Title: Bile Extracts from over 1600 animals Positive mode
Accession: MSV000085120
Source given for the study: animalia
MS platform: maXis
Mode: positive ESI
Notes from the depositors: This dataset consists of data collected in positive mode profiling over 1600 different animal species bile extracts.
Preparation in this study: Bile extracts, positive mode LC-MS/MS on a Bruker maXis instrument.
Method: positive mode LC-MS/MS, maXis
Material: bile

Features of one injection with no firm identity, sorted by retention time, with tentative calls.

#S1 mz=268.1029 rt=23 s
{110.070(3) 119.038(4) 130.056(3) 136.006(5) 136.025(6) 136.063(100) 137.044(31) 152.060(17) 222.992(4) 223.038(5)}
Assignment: Likely Adenosine, Nc1ncnc2c1ncn2C1OC(CO)C(O)C1O (C10H13N5O4, [M+H]+).
Peak formulas, by exact mass: 136.063 C5H6N5+ protonated adenine
Ranked candidates for C10H13N5O4 [M+H]+: Adenosine, Nc1ncnc2c1ncn2C1OC(CO)C(O)C1O (0.89) | something else (0.11)

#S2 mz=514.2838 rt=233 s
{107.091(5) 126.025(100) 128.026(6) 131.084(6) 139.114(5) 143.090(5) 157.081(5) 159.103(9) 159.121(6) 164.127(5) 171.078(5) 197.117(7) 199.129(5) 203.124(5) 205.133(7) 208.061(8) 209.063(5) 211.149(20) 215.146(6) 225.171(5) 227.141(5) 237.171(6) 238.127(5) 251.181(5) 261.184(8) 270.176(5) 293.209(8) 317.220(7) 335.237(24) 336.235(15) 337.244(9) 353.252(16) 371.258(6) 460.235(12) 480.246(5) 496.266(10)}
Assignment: Best ion formula, uncertain: C26H44NO7S+. Some main peaks are unassigned, so the spectrum may be mixed.

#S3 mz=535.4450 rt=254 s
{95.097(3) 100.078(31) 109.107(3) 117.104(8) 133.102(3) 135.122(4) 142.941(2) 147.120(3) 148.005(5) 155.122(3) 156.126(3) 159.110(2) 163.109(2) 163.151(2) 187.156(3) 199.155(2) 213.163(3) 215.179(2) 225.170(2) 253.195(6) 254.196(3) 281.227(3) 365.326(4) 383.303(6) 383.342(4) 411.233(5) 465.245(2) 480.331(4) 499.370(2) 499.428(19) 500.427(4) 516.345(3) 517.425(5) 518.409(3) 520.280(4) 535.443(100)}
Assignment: Losses from the precursor: 2 H2O to 499.428. Fragments with one fitting formula: 133.102 C10H13+.

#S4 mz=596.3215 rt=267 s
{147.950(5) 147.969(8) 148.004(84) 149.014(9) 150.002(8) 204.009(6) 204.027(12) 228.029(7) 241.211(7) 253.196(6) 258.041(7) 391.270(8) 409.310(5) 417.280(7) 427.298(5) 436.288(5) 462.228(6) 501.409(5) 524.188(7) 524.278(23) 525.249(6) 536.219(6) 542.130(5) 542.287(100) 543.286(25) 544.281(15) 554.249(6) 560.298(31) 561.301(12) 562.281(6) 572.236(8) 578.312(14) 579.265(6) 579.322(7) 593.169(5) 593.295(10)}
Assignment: Best ion formula, uncertain: C29H51NNaO8S+. Class: Steroids and steroid derivatives.
Peak formulas, by exact mass: 578.312 C29H49NNaO7S+ (loss of H2O) | 525.249 C25H42NaO8S+ (loss of C4H9N) | 462.228 C23H37NNaO5S+ | 427.298 C26H44NaOS+ | 204.027 C8H7NNaO4+ | 147.969 C3H2NO4S+
Ranked candidates for C29H51NO8S [M+Na]+: CC(CCC(O)C(C)C(=O)NCCS(=O)(=O)O)C1CCC2C3C(O)CC4CC(O)CCC4(C)C3CC(O)C12C (0.10) | something else (0.90)

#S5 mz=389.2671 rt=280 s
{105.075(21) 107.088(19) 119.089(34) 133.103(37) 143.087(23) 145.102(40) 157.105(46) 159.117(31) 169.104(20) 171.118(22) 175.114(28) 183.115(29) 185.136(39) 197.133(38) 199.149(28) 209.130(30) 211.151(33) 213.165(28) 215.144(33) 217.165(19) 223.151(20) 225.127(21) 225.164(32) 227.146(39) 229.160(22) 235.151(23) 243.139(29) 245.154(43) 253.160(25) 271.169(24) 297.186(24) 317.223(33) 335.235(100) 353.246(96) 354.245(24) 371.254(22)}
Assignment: The ion is C24H37O4+. This scan alone may not settle the call.

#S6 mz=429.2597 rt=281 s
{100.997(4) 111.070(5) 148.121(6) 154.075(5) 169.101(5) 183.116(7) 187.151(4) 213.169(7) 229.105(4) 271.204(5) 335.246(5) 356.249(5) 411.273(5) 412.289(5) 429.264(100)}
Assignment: Best ion formula, uncertain: C24H38NaO5+. This scan alone may not settle the call.

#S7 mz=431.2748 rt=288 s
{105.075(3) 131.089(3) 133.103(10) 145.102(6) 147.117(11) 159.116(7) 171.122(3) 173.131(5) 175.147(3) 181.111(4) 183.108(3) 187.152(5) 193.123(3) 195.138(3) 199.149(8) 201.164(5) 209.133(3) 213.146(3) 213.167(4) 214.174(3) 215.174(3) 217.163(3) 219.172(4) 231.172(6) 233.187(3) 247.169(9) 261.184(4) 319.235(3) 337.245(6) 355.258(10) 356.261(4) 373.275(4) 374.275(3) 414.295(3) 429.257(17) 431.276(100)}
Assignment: The ion is C24H40NaO5+.

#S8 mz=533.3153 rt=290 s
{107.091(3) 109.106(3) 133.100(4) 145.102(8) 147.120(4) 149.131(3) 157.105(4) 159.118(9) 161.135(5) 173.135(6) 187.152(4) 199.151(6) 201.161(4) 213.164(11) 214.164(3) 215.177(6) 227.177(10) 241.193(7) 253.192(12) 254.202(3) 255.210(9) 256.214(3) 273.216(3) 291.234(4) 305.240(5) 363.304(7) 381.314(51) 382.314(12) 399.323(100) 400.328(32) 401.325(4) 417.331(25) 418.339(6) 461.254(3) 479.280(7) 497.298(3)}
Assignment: The ion is C27H49O8S+. Some main peaks are unassigned, so the spectrum may be mixed.

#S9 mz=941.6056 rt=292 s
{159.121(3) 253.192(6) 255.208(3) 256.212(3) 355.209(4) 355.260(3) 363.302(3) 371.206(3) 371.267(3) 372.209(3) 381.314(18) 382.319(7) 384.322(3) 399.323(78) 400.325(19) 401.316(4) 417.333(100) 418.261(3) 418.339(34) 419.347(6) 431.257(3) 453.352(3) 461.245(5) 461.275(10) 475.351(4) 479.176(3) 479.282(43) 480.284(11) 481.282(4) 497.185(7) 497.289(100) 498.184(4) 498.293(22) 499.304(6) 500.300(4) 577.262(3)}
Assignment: Best ion formula, uncertain: C51H86N2NaO12+. Another ion of the same compound would help confirm this.

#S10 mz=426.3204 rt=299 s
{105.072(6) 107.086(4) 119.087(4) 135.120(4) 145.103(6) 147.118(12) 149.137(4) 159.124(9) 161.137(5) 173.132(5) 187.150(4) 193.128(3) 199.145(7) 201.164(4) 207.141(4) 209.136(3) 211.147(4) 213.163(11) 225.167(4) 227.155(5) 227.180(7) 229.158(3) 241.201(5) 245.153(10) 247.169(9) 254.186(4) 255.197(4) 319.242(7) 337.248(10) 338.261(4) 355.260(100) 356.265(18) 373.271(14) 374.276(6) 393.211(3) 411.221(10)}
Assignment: The ion is C24H44NO5+. This scan alone may not settle the call.

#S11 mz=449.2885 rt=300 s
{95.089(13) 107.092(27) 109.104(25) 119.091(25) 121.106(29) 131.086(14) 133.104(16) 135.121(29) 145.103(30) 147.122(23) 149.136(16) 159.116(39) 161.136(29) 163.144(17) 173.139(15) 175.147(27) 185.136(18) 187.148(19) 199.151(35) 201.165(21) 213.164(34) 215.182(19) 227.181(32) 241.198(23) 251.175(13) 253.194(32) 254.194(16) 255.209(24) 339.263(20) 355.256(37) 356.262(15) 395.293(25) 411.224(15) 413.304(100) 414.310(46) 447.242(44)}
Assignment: Best ion formula, uncertain: C24H42NaO6+. Another ion of the same compound would help confirm this. Some main peaks are unassigned, so the spectrum may be mixed.

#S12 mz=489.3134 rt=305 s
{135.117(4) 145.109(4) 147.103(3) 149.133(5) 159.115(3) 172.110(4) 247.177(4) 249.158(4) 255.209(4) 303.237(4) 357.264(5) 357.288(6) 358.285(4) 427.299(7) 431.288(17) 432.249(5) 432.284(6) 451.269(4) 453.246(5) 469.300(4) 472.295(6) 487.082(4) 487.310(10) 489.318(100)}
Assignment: Best ion formula, uncertain: C27H46NaO6+. This scan alone may not settle the call.

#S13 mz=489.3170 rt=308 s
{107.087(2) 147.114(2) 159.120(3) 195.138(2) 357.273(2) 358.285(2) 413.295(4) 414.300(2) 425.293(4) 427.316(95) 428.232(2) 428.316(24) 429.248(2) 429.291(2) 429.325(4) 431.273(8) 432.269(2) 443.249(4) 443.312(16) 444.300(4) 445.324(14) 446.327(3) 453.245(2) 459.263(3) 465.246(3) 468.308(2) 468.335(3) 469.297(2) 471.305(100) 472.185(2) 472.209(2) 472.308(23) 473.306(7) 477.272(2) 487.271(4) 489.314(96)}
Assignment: Formula candidates: C24H45N2O8+, score 0.43; C28H45N2O3S+, score 0.09. Losses from the precursor: CH2O2 to 443.312.

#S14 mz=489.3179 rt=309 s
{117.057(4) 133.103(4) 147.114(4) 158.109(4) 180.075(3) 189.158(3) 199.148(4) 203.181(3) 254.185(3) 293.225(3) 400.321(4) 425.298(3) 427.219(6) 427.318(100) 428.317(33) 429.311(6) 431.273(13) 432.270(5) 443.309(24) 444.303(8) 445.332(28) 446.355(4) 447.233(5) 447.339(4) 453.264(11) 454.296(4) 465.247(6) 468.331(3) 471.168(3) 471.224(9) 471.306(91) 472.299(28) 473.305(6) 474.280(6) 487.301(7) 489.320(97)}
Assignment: Likely formula C27H46O6 ([M+Na]+, ion C27H46NaO6+). This scan alone may not settle the call.
Peak formulas, by exact mass: 489.320 precursor | 471.306 C27H44NaO5+ (loss of H2O) | 445.332 C26H46NaO4+ (loss of CO2) | 427.318 C26H44NaO3+ (loss of CH2O3)
Ranked candidates for C27H46O6 [M+Na]+: CC(CCC(O)C(C)C(=O)O)C1CCC2C3C(O)CC4CC(O)CCC4(C)C3CC(O)C12C (0.07) | CC(CCCC(C)(O)C(=O)O)C1CCC2C3C(O)CC4CC(O)CCC4(C)C3CC(O)C12C (0.05) | something else (0.88)

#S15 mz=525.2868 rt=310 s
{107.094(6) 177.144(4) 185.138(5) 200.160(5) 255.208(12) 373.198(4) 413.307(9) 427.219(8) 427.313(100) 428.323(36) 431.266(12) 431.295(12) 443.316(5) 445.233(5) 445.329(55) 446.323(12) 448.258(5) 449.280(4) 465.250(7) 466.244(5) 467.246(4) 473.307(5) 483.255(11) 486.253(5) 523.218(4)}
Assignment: Best ion formula, uncertain: C26H46NaO7S+.

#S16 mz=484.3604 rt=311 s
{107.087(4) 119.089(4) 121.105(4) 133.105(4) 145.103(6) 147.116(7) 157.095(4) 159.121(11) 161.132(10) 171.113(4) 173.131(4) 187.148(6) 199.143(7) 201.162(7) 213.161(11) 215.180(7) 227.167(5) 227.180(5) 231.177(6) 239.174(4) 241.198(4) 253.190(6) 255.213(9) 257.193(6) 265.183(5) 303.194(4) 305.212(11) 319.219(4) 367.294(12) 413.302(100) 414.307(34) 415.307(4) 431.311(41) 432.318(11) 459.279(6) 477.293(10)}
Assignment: Best ion formula, uncertain: C27H50NO6+. This scan alone may not settle the call. Some main peaks are unassigned, so the spectrum may be mixed.
